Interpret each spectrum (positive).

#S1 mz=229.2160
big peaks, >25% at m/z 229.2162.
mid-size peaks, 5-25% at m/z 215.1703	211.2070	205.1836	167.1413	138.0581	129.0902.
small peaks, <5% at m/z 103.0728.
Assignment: Likely formula C14H28O2 ([M+H]+, ion C14H29O2+). RT 416 s.

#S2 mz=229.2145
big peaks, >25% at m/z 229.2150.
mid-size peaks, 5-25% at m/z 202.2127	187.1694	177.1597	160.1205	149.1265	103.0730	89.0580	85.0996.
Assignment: Composition C14H29O2+; not identified further. A better scan would help confirm this. RT 417 s.

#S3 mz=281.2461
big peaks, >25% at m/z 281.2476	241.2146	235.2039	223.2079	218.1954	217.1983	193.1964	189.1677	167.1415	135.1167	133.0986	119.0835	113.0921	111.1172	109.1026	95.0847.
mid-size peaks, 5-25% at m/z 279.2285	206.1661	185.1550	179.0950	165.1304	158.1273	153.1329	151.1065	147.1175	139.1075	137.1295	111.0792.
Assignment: Probably FA 16:2 ethyl ester, C18H32O2, as [M+H]+. RT 417 s.

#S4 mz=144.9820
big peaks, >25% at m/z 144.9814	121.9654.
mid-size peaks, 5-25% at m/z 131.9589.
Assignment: Ion formula probably C5H2N2NaS+. A better scan would help confirm this. Some main peaks are unassigned, so the spectrum may be mixed. RT 415 s.

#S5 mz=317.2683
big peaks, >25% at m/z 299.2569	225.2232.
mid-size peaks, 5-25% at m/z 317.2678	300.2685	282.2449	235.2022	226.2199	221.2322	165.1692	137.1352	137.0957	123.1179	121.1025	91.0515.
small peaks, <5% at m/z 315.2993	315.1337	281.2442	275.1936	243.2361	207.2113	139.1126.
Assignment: Composition C18H37O4+; not identified further. A better scan would help confirm this. RT 414 s.

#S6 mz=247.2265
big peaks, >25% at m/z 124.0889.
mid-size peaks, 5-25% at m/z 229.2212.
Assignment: Ion formula probably C14H31O3+. A better scan would help confirm this. RT 422 s.

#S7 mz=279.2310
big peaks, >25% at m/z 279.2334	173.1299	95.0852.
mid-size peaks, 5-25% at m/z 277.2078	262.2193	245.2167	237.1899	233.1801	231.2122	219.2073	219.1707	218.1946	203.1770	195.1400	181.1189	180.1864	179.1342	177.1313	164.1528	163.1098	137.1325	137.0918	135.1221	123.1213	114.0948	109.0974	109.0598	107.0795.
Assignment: Composition C18H31O2+; not identified further. Some main peaks are unassigned, so the spectrum may be mixed. RT 420 s.

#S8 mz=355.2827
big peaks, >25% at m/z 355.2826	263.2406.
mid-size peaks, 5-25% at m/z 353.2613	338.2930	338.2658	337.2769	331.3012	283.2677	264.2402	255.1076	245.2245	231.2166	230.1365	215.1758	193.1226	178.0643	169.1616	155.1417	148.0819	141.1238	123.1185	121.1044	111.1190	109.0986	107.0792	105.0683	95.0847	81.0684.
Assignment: Composition C21H39O4+; not identified further. RT 419 s.

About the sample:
Organism or sample type: Homo sapiens
Instrument: maXis
Preparation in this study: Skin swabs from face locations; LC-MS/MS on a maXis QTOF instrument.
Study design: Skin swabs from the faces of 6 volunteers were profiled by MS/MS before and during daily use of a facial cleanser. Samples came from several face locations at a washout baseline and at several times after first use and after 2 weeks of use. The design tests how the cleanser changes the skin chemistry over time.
Treatment: Colgate facial cleanser
Time: day 14, 0 hours after use
Material: facial skin swab
Dataset: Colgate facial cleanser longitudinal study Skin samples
Keywords: Facial cleanser, skin, temporal
